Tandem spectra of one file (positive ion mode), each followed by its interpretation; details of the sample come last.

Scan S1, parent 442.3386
{"peakList": {"81.0704": 4,"86.0969": 3,"89.0602": [5, "C4H9O2+ (piece *COC(C)CO)"],"95.0859": 3,"99.0808": [4, "C6H11O+"],"101.0964": 3,"107.0858": 3,"115.0756": [8, "C6H11O2+"],"117.0911": [100, "C6H13O2+"],"118.0944": 8,"121.1013": 3,"132.0766": 4,"133.0859": 3,"158.0810": [5, "C7H12NO3+"],"163.1478": [4, "C12H19+"],"175.1327": [40, "C9H19O3+"],"176.1360": 5,"233.1743": [13, "C12H25O4+"],"245.1203": 4,"251.1847": [5, "C12H27O5+"],"425.3101": [11, "C21H45O8+ loss of NH3"],"426.3147": 3}}
Likely PPG (7), CC(O)COC(C)COC(C)COC(C)COC(C)COC(C)COC(C)CO (C21H44O8, [M+NH4]+). (p = 0.73). RT = 3.5 min.
Chance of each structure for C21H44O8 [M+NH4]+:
  PPG (7), CC(O)COC(C)COC(C)COC(C)COC(C)COC(C)COC(C)CO (73%)
  CC(O)COCC(C)OCC(C)OCC(C)OCC(C)OCC(C)OCC(C)O (4%)
  none of these (23%)

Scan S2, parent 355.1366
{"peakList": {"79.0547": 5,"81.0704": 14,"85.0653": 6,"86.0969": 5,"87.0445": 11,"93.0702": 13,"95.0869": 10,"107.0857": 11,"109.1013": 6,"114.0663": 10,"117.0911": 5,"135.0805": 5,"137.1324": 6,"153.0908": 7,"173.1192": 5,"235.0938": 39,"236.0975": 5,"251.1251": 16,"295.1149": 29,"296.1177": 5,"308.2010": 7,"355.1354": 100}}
Precursor loses C2H4O2 to 295.1149. Low-mass fragments fit 137.1324 C10H17+, 109.1013 C8H13+, 107.0857 C8H11+, 93.0702 C7H9+, 87.0445 C4H7O2+, 86.0969 C5H12N+, 85.0653 C5H9O+, 81.0704 C6H9+, 79.0547 C6H7+. No confident formula. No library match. RT = 3.5 min

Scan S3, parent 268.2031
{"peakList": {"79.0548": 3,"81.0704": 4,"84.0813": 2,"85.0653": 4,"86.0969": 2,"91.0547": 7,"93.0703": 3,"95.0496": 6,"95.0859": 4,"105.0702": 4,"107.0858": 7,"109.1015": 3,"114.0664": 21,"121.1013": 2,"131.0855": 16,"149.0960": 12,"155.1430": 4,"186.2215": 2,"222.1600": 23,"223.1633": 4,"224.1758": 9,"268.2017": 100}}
Low-mass fragments fit 131.0855 C10H11+, 121.1013 C9H13+, 109.1015 C8H13+, 107.0858 C8H11+, 105.0702 C8H9+, 95.0859 C7H11+, 95.0496 C6H7O+, 93.0703 C7H9+, 91.0547 C7H7+, 86.0969 C5H12N+, 85.0653 C5H9O+, 84.0813 C5H10N+, 81.0704 C6H9+, 79.0548 C6H7+. No confident formula. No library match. RT = 3.4 min

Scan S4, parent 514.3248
{"peakList": {"87.0445": [4, "C4H7O2+"],"89.0602": [19, "C4H9O2+"],"97.1016": [5, "C7H13+"],"99.0444": 2,"125.0962": [6, "C8H13O+"],"133.0859": 11,"175.1478": 2,"177.1120": 3,"197.1170": 3,"215.1277": [100, "C11H19O4+"],"216.1310": 13,"259.1537": [13, "C13H23O5+"],"303.1797": 9,"347.2058": 4,"479.2846": [7, "C23H43O10+ loss of H2O + NH3"],"480.2881": 2}}
Likely formula C23H44O11 ([M+NH4]+, ion C23H48NO11+). (p = 0.80). RT = 3.4 min

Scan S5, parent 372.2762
{"peakList": {"80.0500": [7, "C5H6N+"],"81.0704": [6, "C6H9+"],"86.0969": [6, "C5H12N+"],"87.0446": [7, "C4H7O2+"],"89.0602": 7,"95.0859": [10, "C7H11+"],"99.0444": [5, "C5H7O2+"],"102.0553": [5, "C4H8NO2+"],"105.0701": [5, "C8H9+"],"109.1014": [5, "C8H13+"],"121.1013": [5, "C9H13+"],"130.0499": [13, "C5H8NO3+"],"133.1011": 10,"140.1068": [10, "C8H14NO+"],"148.0603": [17, "C5H10NO4+"],"153.1273": [13, "C10H17O+"],"158.1174": [25, "C8H16NO2+"],"164.1068": [8, "C10H14NO+"],"182.1174": [9, "C10H16NO2+"],"244.1540": [67, "C12H22NO4+"],"245.1572": 12,"372.2741": [100, "C20H38NO5+ precursor"]}}
Best ion formula, uncertain: C20H38NO5+. (p = 0.72). RT = 3.4 min

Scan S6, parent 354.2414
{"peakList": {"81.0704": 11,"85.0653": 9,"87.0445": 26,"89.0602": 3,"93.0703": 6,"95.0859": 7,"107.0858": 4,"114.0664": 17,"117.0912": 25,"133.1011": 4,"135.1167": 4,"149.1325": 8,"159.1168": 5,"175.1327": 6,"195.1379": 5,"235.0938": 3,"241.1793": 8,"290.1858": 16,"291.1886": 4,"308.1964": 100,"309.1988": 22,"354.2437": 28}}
Low-mass fragments fit 149.1325 C11H17+, 95.0859 C7H11+, 93.0703 C7H9+, 87.0445 C4H7O2+, 85.0653 C5H9O+, 81.0704 C6H9+. No confident formula. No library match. RT = 3.4 min

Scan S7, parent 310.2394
{"peakList": {"79.0548": [3, "C6H7+"],"80.0501": [4, "C5H6N+"],"81.0705": [4, "C6H9+"],"83.0861": [2, "C6H11+"],"93.0703": [3, "C7H9+"],"95.0859": [4, "C7H11+"],"105.0701": 2,"107.0858": [4, "C8H11+"],"109.1014": [4, "C8H13+"],"119.0857": [2, "C9H11+"],"121.1013": [3, "C9H13+"],"133.1010": 3,"135.1168": 2,"139.1116": [2, "C9H15O+"],"192.1376": [4, "C12H18NO+"],"227.1034": 3,"264.2318": [3, "C17H30NO+ loss of CH2O2"],"275.2001": [3, "C18H27O2+ loss of H2O + NH3"],"292.2268": [59, "C18H30NO2+ loss of H2O"],"293.2340": [13, "C18H31NO2+•"],"294.2079": 2,"310.2376": [100, "C18H32NO3+ precursor"]}}
Likely formula C18H31NO3 ([M+H]+, ion C18H32NO3+). (p = 0.76). RT = 3.4 min

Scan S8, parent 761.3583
{"peakList": {"79.0548": [63, "C6H7+"],"81.0340": [100, "C5H5O+"],"81.0704": [33, "C6H9+"],"83.0497": [52, "C5H7O+"],"91.0547": [45, "C7H7+"],"93.0703": [35, "C7H9+"],"95.0496": [47, "C6H7O+"],"95.0859": [24, "C7H11+"],"97.0652": [23, "C6H9O+"],"105.0702": [42, "C8H9+"],"107.0494": [26, "C7H7O+"],"107.0858": [19, "C8H11+"],"117.0701": [25, "C9H9+"],"119.0857": [22, "C9H11+"],"123.0806": [21, "C8H11O+"],"125.0598": [17, "C7H9O2+"],"129.0699": [19, "C10H9+"],"131.0855": [43, "C10H11+"],"133.1011": 21,"149.0960": [18, "C10H13O+"],"157.1011": [17, "C12H13+"],"761.3558": [54, "C34H58NaO17+ precursor"]}}
Likely formula C34H58O17 ([M+Na]+, ion C34H58NaO17+). This ion alone may not settle the call. (p = 0.75). RT = 3.3 min

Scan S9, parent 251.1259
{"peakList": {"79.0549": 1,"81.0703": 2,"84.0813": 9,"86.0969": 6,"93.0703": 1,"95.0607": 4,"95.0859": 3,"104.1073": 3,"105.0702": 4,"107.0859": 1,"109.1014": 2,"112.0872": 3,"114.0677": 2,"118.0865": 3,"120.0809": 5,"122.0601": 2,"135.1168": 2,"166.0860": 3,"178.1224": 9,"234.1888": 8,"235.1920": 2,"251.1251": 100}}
Low-mass fragments fit 135.1168 C10H15+, 120.0809 C8H10N+, 118.0865 C5H12NO2+, 109.1014 C8H13+, 107.0859 C8H11+, 104.1073 C5H14NO+, 95.0859 C7H11+, 95.0607 C5H7N2+, 93.0703 C7H9+, 86.0969 C5H12N+, 84.0813 C5H10N+, 81.0703 C6H9+, 79.0549 C6H7+. No confident formula. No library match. RT = 3.5 min

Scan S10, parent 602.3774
{"peakList": {"79.0548": [13, "C6H7+"],"81.0340": [16, "C5H5O+"],"81.0704": [7, "C6H9+"],"83.0496": [11, "C5H7O+"],"87.0445": [6, "C4H7O2+"],"89.0602": [27, "C4H9O2+"],"91.0546": [8, "C7H7+"],"93.0703": [7, "C7H9+"],"95.0495": [7, "C6H7O+"],"95.0859": [5, "C7H11+"],"97.0652": [5, "C6H9O+"],"105.0701": [7, "C8H9+"],"107.0857": [4, "C8H11+"],"125.0961": [6, "C8H13O+"],"131.0855": [7, "C10H11+"],"133.0859": 17,"177.1121": [5, "C8H17O4+"],"215.1276": [100, "C11H19O4+"],"216.1309": 14,"259.1536": [15, "C13H23O5+"],"303.1795": [12, "C15H27O6+"],"347.2059": 5}}
Likely formula C27H52O13 ([M+NH4]+, ion C27H56NO13+). This scan alone may not settle the call. (p = 0.83). RT = 3.4 min.
Chance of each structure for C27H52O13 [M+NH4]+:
  O=C(O)CCCCCCCC(=O)OCCOCCOCCOCCOCCOCCOCCOCCOCCO (in silico) (12%)
  O=C(CCCCCCCC(=O)OCCOCCOCCOCCOCCO)OCCOCCOCCOCCO (in silico) (6%)
  none of these (82%)

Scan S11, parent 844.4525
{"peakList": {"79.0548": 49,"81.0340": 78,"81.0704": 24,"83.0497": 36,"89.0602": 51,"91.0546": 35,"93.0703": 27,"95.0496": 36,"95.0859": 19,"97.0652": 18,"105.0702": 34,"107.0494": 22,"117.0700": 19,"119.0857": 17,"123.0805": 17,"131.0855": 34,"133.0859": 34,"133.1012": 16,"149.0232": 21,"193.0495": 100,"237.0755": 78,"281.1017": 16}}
Low-mass fragments fit 131.0855 C10H11+, 119.0857 C9H11+, 117.0700 C9H9+, 105.0702 C8H9+, 97.0652 C6H9O+, 95.0859 C7H11+, 95.0496 C6H7O+, 93.0703 C7H9+, 91.0546 C7H7+, 89.0602 C4H9O2+, 83.0497 C5H7O+, 81.0704 C6H9+, 81.0340 C5H5O+, 79.0548 C6H7+. No confident formula. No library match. RT = 3.4 min

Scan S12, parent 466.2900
{"peakList": {"79.0548": [5, "C6H7+"],"81.0704": [6, "C6H9+"],"83.0497": [4, "C5H7O+"],"87.0446": [6, "C4H7O2+"],"89.0602": 20,"93.0703": [6, "C7H9+"],"95.0608": [7, "C5H7N2+"],"95.0859": [5, "C7H11+"],"102.0680": 5,"107.0857": [4, "C8H11+"],"110.0715": [38, "C5H8N3+"],"112.0871": [5, "C5H10N3+"],"133.0859": 12,"137.0457": 18,"139.1116": [6, "C9H15O+"],"156.0767": [20, "C6H10N3O2+"],"177.1122": 4,"271.1357": 4,"420.2852": [27, "C23H38N3O4+ loss of CH2O2"],"421.2890": 9,"422.3010": [10, "C23H40N3O4+ loss of CO2"],"466.2898": [100, "C24H40N3O6+ precursor"]}}
Best ion formula, uncertain: C24H40N3O6+. (p = 0.64). RT = 3.5 min

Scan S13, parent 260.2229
{"peakList": {"81.0704": 2,"87.0446": [81, "C4H7O2+"],"88.0479": 4,"88.0761": [10, "C4H10NO+"],"95.0859": 3,"102.0917": [7, "C5H12NO+"],"105.0702": 2,"109.1014": 2,"125.0961": [6, "C8H13O+"],"174.1852": [6, "C10H24NO+ loss of C4H6O2"],"185.1172": 2,"200.2007": [63, "C12H26NO+ loss of C2H4O2"],"201.2042": 11,"218.2112": 2,"260.2218": [100, "C14H30NO3+ precursor"]}}
Likely formula C14H29NO3 ([M+H]+, ion C14H30NO3+). (p = 0.90). RT = 3.4 min.
Chance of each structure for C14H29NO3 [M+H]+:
  CCCCCCCCN(CCO)CCOC(C)=O (in silico) (15%)
  none of these (85%)

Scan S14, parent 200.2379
{"peakList": {"76.0399": 2,"81.0704": 1,"83.0860": [1, "C6H11+"],"84.0813": 1,"85.1016": 1,"86.0970": [3, "C5H12N+"],"88.0760": 1,"93.0704": 1,"95.0860": 1,"109.1014": 1,"116.1436": [7, "C7H18N+ loss of C6H12"],"117.1468": 1,"118.0863": 1,"127.1119": 1,"128.9508": 1,"142.1590": [18, "C9H20N+ loss of C4H10"],"146.9612": 1,"165.1515": 1,"172.1693": 1,"184.1693": 2,"200.2372": [100, "C13H30N+ precursor"]}}
Best ion formula, uncertain: C13H30N+. Likely class: Organonitrogen compounds. (p = 0.85). RT = 3.4 min

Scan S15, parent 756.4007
{"peakList": {"79.0547": [14, "C6H7+"],"81.0340": [21, "C5H5O+"],"81.0704": [7, "C6H9+"],"83.0496": [11, "C5H7O+"],"87.0445": [6, "C4H7O2+"],"89.0601": [44, "C4H9O2+"],"91.0546": [9, "C7H7+"],"93.0702": [7, "C7H9+"],"95.0495": [10, "C6H7O+"],"95.0858": [5, "C7H11+"],"105.0701": [9, "C8H9+"],"107.0493": [6, "C7H7O+"],"131.0854": [9, "C10H11+"],"133.0858": 29,"149.0231": [18, "C8H5O3+"],"177.1120": [7, "C8H17O4+"],"193.0493": [100, "C10H9O4+"],"194.0526": 12,"237.0754": [78, "C12H13O5+"],"238.0786": 11,"281.1014": [10, "C14H17O6+"],"325.1275": [6, "C16H21O7+"]}}
Likely formula C34H58O17 ([M+NH4]+, ion C34H62NO17+). (p = 0.88). RT = 3.3 min

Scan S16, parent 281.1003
{"peakList": {"79.0548": [16, "C6H7+"],"81.0704": [9, "C6H9+"],"83.0869": 5,"86.0978": 6,"89.0601": [6, "C4H9O2+"],"93.0703": [4, "C7H9+"],"95.0859": [11, "C7H11+"],"97.0652": [41, "C6H9O+"],"97.1015": [6, "C7H13+"],"98.9845": 10,"99.0808": [14, "C6H11O+"],"101.0601": [9, "C5H9O2+"],"109.1015": [8, "C8H13+"],"114.0664": 5,"139.0752": [4, "C8H11O2+"],"177.0905": [8, "C11H13O2+"],"183.1742": 11,"199.0962": [6, "C10H15O4+ loss of C2H3NaO2"],"221.0782": [59, "C10H14NaO4+ loss of C2H4O2"],"222.0814": 8,"265.2268": 4,"281.0993": [100, "C12H18NaO6+ precursor"]}}
Best ion formula, uncertain: C12H18NaO6+. (p = 0.72). RT = 3.5 min

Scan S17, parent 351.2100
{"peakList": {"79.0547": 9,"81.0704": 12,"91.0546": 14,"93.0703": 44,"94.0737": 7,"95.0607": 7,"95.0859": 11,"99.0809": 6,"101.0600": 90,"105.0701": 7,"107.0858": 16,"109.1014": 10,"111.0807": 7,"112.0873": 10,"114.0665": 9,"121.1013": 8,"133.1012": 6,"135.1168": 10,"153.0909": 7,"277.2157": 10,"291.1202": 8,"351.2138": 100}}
Ranked ion formulas (unconfirmed): C19H31N2O2S+ (84% of fragment height). The first would be C19H30N2O2S as [M+H]+. Assuming C19H31N2O2S+: main product ions: 277.2157 C18H29O2+, 153.0909 C9H13O2+, 135.1168 C10H15+, 121.1013 C9H13+, 111.0807 C7H11O+, 109.1014 C8H13+, 107.0858 C8H11+, 105.0701 C8H9+, 101.0600 C5H9O2+, 99.0809 C6H11O+, 95.0859 C7H11+, 95.0607 C5H7N2+, 93.0703 C7H9+, 91.0546 C7H7+, 81.0704 C6H9+, 79.0547 C6H7+. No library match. RT = 3.6 min

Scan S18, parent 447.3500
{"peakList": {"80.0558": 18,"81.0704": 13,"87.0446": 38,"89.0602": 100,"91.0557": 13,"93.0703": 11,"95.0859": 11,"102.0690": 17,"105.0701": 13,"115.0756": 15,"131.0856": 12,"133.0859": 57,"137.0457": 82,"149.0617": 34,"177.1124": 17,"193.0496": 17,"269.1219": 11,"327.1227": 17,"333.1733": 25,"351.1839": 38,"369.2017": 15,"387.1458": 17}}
Low-mass fragments fit 131.0856 C10H11+, 105.0701 C8H9+, 95.0859 C7H11+, 93.0703 C7H9+, 89.0602 C4H9O2+, 87.0446 C4H7O2+, 81.0704 C6H9+. No confident formula. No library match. RT = 3.4 min

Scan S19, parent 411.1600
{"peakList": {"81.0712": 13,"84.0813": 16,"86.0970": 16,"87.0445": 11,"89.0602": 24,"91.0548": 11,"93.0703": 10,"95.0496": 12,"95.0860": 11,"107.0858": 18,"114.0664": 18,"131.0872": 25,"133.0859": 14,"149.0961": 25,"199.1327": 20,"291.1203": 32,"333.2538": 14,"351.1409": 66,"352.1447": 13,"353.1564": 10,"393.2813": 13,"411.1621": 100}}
Precursor loses C2H4O2 to 351.1409. Low-mass fragments fit 107.0858 C8H11+, 95.0860 C7H11+, 95.0496 C6H7O+, 93.0703 C7H9+, 91.0548 C7H7+, 89.0602 C4H9O2+, 87.0445 C4H7O2+, 86.0970 C5H12N+, 84.0813 C5H10N+. No confident formula. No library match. RT = 3.5 min

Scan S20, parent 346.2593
{"peakList": {"99.0808": [13, "C6H11O+"],"107.0858": [6, "C8H11+"],"109.1014": [11, "C8H13+"],"125.0962": [7, "C8H13O+"],"133.1012": 7,"139.1117": [15, "C9H15O+"],"142.1226": [23, "C8H16NO+"],"155.1065": [20, "C9H15O2+"],"160.1331": [60, "C8H18NO2+"],"161.1366": 6,"173.1171": [49, "C9H17O3+"],"174.1205": 6,"189.1120": [5, "C9H17O4+"],"193.1222": 6,"196.1331": 21,"211.1326": 33,"212.1360": 5,"214.1435": [13, "C11H20NO3+"],"232.1541": [27, "C11H22NO4+"],"293.2104": [11, "C18H29O3+ loss of 2 H2O + NH3"],"311.2193": 6,"346.2584": [100, "C18H36NO5+ precursor"]}}
Likely formula C18H35NO5 ([M+H]+, ion C18H36NO5+). (p = 0.88). RT = 3.3 min

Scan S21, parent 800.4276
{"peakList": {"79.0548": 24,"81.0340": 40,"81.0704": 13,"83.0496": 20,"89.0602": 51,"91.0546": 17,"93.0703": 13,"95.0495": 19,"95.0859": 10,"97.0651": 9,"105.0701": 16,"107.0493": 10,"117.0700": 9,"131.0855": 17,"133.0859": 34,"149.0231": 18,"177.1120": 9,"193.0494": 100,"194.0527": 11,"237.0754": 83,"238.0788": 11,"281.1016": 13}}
Low-mass fragments fit 131.0855 C10H11+, 117.0700 C9H9+, 105.0701 C8H9+, 97.0651 C6H9O+, 95.0859 C7H11+, 95.0495 C6H7O+, 93.0703 C7H9+, 91.0546 C7H7+, 89.0602 C4H9O2+, 83.0496 C5H7O+, 81.0704 C6H9+, 81.0340 C5H5O+, 79.0548 C6H7+. No confident formula. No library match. RT = 3.3 min

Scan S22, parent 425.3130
{"peakList": {"81.0704": [7, "C6H9+"],"84.0813": 5,"86.0970": 6,"87.0445": [4, "C4H7O2+"],"89.0601": [7, "C4H9O2+"],"95.0859": [5, "C7H11+"],"99.0809": [6, "C6H11O+"],"110.0716": 4,"111.0555": 10,"111.0807": [8, "C7H11O+"],"114.0664": 30,"115.0761": [7, "C6H11O2+"],"117.0912": [100, "C6H13O2+"],"118.0944": 8,"119.0857": 4,"130.0499": 5,"133.0860": 5,"148.0603": 4,"157.0606": 16,"175.1327": [25, "C9H19O3+"],"233.1740": [5, "C12H25O4+"],"293.2112": [5, "C18H29O3+"]}}
[M+H]+ of C21H44O8; best candidate, uncertain: PPG (7), CC(O)COC(C)COC(C)COC(C)COC(C)COC(C)COC(C)CO. Likely class: Organooxygen compounds. This scan alone may not settle the call. (p = 0.58). RT = 3.5 min.
Chance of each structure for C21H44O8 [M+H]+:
  PPG (7), CC(O)COC(C)COC(C)COC(C)COC(C)COC(C)COC(C)CO (58%)
  CC(O)COCC(C)OCC(C)OCC(C)OCC(C)OCC(C)OCC(C)O (6%)
  OCCCOCCCOCCCOCCCOCCCOCCCOCCCO (5%)
  none of these (31%)

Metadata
Organism: Homo sapiens
Mass spectrometer: Q Exactive
Preparation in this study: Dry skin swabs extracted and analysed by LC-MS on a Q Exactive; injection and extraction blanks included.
Time: 14 days since placement
Clinical group: post rupture
Material: skin swab, left hip (dry swab)
Data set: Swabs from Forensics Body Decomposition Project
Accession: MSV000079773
